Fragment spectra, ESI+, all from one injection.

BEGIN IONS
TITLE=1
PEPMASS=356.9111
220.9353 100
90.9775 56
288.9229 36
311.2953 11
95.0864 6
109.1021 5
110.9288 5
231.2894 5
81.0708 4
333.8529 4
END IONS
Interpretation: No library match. No confident formula. Fragments with one fitting formula: 109.1021 C8H13+, 95.0864 C7H11+. Retention time: 0.6 min. CE 25.

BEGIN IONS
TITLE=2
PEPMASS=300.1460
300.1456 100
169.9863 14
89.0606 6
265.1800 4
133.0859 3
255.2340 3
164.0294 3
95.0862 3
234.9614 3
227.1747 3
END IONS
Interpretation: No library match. No confident formula. Fragments with one fitting formula: 95.0862 C7H11+, 89.0606 C4H9O2+. The spectrum may be mixed. Retention time: 2.6 min. CE 25.

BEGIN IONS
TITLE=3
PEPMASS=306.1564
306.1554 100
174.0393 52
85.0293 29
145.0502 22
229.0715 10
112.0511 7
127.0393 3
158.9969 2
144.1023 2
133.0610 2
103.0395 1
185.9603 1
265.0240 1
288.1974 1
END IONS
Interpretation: The ion is C13H24NO7+. Retention time: 0.9 min. CE 25.

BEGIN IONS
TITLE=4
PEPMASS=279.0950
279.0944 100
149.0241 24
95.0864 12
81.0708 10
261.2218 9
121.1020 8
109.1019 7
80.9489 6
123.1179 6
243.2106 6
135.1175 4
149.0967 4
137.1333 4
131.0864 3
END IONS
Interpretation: Ion formula probably C18H16OP+. The spectrum may be mixed. Retention time: 2.0 min. CE 25.

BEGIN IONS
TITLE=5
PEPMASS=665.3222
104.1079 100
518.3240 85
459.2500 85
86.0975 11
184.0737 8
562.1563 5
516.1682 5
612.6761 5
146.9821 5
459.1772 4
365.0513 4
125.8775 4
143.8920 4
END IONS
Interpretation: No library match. No confident formula. Fragments with one fitting formula: 104.1079 C5H14NO+, 86.0975 C5H12N+. Retention time: 2.1 min. CE 25.

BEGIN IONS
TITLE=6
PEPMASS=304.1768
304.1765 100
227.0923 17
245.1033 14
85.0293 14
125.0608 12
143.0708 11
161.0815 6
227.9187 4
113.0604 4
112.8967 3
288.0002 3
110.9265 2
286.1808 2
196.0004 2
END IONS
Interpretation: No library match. No confident formula. Mass differences fit C3H9N to 245.1033. Fragments with one fitting formula: 125.0608 C7H9O2+, 113.0604 C6H9O2+, 85.0293 C4H5O2+. Retention time: 1.2 min. CE 25.

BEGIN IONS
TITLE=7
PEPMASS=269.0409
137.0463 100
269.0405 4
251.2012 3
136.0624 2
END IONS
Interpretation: Tentatively glycero-3-phospho-(1'-glycerol), O=P(O)(OCC(O)CO)OCC(O)CO (C6H15O8P, [M+Na]+). This ion alone may not settle the call. The spectrum may be mixed. Retention time: 0.9 min. CE 25.
Peaks: 137.0463 C4H9O5+; 269.0405 C6H15NaO8P+ precursor

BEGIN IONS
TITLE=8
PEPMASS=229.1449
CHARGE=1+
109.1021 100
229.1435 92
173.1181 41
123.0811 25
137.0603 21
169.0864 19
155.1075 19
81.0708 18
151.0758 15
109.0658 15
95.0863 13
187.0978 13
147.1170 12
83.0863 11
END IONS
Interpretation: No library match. Ranked ion formulas (unconfirmed): C12H21O4+ (69% of fragment height). If right, neutral C12H20O4, [M+H]+. Assuming C12H21O4+: main product ions: 187.0978 C9H15O4+, 173.1181 C9H17O3+, 169.0864 C9H13O3+, 155.1075 C9H15O2+, 151.0758 C9H11O2+, 123.0811 C8H11O+, 109.1021 C8H13+, 109.0658 C7H9O+, 95.0863 C7H11+, 83.0863 C6H11+, 81.0708 C6H9+. Mass differences fit C3H6 to 187.0978, C6H10O4 to 83.0863. Retention time: 2.0 min. CE 25.

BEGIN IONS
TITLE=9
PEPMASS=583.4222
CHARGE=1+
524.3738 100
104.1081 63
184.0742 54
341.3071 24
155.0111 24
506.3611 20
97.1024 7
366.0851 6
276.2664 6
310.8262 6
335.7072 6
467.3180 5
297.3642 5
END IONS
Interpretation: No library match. No confident formula. Fragments with one fitting formula: 104.1081 C5H14NO+, 97.1024 C7H13+. Retention time: 2.9 min. CE 25.

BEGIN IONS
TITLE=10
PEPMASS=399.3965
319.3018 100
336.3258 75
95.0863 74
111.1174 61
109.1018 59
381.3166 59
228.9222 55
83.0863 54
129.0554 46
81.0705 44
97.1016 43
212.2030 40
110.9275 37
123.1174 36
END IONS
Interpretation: Ion formula probably C24H51N2O2+. This ion alone may not settle the call. Retention time: 2.9 min. CE 25.
Peaks: 81.0705 C6H9+; 83.0863 C6H11+; 95.0863 C7H11+; 97.1016 C7H13+; 109.1018 C8H13+; 111.1174 C8H15+; 123.1174 C9H15+; 212.2030 C13H26NO+

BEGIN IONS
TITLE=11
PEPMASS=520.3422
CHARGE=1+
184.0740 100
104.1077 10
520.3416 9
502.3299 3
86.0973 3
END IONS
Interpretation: Ion C26H51NO7P+, likely [M+H]+ of C26H50NO7P; structure open. Retention time: 1.7 min. CE 25.
Peaks: 104.1077 C5H14NO+; 184.0740 C5H15NO4P+; 520.3416 C26H51NO7P+ precursor

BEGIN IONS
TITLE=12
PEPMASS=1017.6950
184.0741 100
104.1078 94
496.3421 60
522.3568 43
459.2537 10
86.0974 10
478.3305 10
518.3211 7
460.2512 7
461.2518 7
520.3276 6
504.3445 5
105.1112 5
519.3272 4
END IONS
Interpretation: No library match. No confident formula. Fragments with one fitting formula: 104.1078 C5H14NO+, 86.0974 C5H12N+. Retention time: 2.1 min. CE 25.

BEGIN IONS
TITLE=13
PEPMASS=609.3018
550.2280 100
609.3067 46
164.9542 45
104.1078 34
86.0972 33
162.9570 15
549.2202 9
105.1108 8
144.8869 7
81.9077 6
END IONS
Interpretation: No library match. No confident formula. Fragments with one fitting formula: 104.1078 C5H14NO+, 86.0972 C5H12N+. Retention time: 1.6 min. CE 25.

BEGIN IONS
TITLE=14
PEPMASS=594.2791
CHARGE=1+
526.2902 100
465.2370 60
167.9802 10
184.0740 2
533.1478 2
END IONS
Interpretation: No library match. Ranked ion formulas (unconfirmed): C27H48NO9S2+ (85% of fragment height). Mass differences fit C5H7NO3 to 465.2370. Retention time: 3.1 min. CE 25.

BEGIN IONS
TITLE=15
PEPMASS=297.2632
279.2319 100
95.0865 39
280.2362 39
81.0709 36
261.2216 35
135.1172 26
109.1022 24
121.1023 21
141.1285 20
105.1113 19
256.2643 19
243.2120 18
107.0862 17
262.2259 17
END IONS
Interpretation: The ion is C18H34NO2+. What was isolated is the M+1 isotope of that ion. The spectrum may be mixed. Retention time: 1.6 min. CE 25.

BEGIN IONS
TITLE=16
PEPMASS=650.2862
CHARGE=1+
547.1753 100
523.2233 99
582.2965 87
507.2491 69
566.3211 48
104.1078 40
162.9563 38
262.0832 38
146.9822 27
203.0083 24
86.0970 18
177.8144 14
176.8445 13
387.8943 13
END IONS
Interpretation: Ion formula probably C29H51KNNaO9P+. This ion alone may not settle the call. Retention time: 1.7 min. CE 25.
Peaks: 86.0970 C5H12N+; 104.1078 C5H14NO+; 146.9822 C2H5NaO4P+; 262.0832 C8H18NNaO5P+; 523.2233 C23H42KNaO7P+

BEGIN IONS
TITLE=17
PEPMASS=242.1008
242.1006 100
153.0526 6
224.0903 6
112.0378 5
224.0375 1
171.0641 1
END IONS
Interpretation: Likely pantothenic acid, CC(C)(CO)C(O)C(=O)NCCC(=O)O (C9H17NO5, [M+Na]+). Retention time: 1.0 min. CE 25.
Peaks: 112.0378 C3H7NNaO2+; 153.0526 C6H10NaO3+ (loss of C3H7NO2); 171.0641 C6H12NaO4+ (loss of C3H5NO); 224.0903 C9H15NNaO4+ (loss of H2O); 242.1006 C9H17NNaO5+ precursor
Ranked candidates for C9H17NO5 [M+Na]+: pantothenic acid, CC(C)(CO)C(O)C(=O)NCCC(=O)O, p=0.85; other, p=0.15

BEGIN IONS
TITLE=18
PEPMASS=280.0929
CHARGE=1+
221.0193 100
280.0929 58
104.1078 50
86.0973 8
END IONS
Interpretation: C8H20NO6P, seen as [M+Na]+; assigned to Glycero-3-phosphocholine, C[N+](C)(C)CCOP(=O)([O-])OCC(O)CO. Retention time: 1.0 min. CE 25.

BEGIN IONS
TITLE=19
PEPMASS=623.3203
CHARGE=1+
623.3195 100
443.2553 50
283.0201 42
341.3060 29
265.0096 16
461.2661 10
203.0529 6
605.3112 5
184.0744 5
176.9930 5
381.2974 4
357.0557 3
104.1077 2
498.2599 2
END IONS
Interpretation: Likely the lipid LPI 18:0 (C27H53O12P, [M+Na]+). Retention time: 2.2 min. CE 25.
Peaks: 176.9930 C3H7NaO5P+; 265.0096 C6H11NaO8P+; 443.2553 C21H41NaO6P+; 461.2661 C21H43NaO7P+; 605.3112 C27H51NaO11P+ (loss of H2O); 623.3195 C27H53NaO12P+ precursor

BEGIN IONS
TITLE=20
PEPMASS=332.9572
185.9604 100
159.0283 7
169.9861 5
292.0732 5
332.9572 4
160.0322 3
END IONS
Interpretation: Likely inorganic or metal-containing ion. Retention time: 1.0 min. CE 25.

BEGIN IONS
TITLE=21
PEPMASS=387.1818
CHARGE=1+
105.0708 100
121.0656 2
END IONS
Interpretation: Ion formula probably C22H27O6+. Retention time: 1.1 min. CE 25.
Peaks: 105.0708 C8H9+

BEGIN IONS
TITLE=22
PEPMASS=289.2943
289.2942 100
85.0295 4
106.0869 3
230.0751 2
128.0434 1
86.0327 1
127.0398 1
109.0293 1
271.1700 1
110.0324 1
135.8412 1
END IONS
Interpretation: The ion is C17H38NO2+. What was isolated is the M+1 isotope of that ion. Retention time: 1.3 min. CE 25.

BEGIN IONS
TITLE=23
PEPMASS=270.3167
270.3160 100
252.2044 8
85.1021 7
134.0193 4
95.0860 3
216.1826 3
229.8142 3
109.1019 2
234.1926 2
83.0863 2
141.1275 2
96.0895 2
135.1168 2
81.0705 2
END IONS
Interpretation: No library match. No confident formula. Fragments with one fitting formula: 85.1021 C6H13+. Retention time: 3.2 min. CE 25.

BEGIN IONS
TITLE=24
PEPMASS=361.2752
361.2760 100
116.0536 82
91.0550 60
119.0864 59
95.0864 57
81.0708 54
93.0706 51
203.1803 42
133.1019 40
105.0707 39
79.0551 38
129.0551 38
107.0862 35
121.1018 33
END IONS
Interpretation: The ion is C23H37O3+. Retention time: 1.7 min. CE 25.
Peaks: 79.0551 C6H7+; 81.0708 C6H9+; 91.0550 C7H7+; 93.0706 C7H9+; 95.0864 C7H11+; 105.0707 C8H9+; 107.0862 C8H11+; 119.0864 C9H11+; 121.1018 C9H13+; 129.0551 C6H9O3+; 133.1019 C10H13+; 203.1803 C15H23+; 361.2760 C23H37O3+ precursor

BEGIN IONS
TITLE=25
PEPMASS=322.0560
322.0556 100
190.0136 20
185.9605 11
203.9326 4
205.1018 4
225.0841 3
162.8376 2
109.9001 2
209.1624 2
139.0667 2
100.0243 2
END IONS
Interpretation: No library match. No confident formula. Mass differences fit C5H8O4 to 190.0136. Retention time: 1.0 min. CE 25.

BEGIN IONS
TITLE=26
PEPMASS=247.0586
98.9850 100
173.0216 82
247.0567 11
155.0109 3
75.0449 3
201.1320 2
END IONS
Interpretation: Likely glycero-3-phospho-(1'-glycerol), O=P(O)(OCC(O)CO)OCC(O)CO (C6H15O8P, [M+H]+). Retention time: 0.9 min. CE 25.
Peaks: 98.9850 H4O4P+; 173.0216 C3H10O6P+ (loss of C3H6O2)
Ranked candidates for C6H15O8P [M+H]+: glycero-3-phospho-(1'-glycerol), O=P(O)(OCC(O)CO)OCC(O)CO, p=0.72; O=P(O)(OCC(O)CO)OC(CO)CO, p=0.04; other, p=0.24

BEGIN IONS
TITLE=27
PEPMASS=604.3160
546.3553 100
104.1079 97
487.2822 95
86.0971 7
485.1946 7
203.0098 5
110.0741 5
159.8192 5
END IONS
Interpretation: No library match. No confident formula. Fragments with one fitting formula: 104.1079 C5H14NO+, 86.0971 C5H12N+. Retention time: 3.0 min. CE 25.

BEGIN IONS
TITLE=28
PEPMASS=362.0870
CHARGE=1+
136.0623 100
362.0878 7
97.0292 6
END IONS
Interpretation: Likely COP(=O)(O)OCC1OC(n2cnc3c(N)ncnc32)C(O)C1O (C11H16N5O7P, [M+H]+). Class: Purine nucleotides. Retention time: 0.9 min. CE 25.
Peaks: 97.0292 C5H5O2+; 362.0878 C11H17N5O7P+ precursor
Ranked candidates for C11H16N5O7P [M+H]+: COP(=O)(O)OCC1OC(n2cnc3c(N)ncnc32)C(O)C1O, p=0.71; other, p=0.29

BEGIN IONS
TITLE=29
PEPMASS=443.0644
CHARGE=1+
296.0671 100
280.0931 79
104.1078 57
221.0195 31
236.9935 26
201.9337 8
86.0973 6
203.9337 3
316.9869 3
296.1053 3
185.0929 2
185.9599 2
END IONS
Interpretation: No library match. Ranked ion formulas (unconfirmed): C13H21N2O11P2+ (87% of fragment height). Fragments with one fitting formula: 104.1078 C5H14NO+, 86.0973 C5H12N+. Retention time: 1.0 min. CE 25.

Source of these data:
Organism: Mus musculus
MS platform: Thermo Q Exactive Plus Orbitrap
Treatment: high-fat diet
Method: positive mode, reversed phase C18
Time: 16 weeks
Genotype: LBP overexpression knock-in (LBP KI/KI)
Material: liver
Sample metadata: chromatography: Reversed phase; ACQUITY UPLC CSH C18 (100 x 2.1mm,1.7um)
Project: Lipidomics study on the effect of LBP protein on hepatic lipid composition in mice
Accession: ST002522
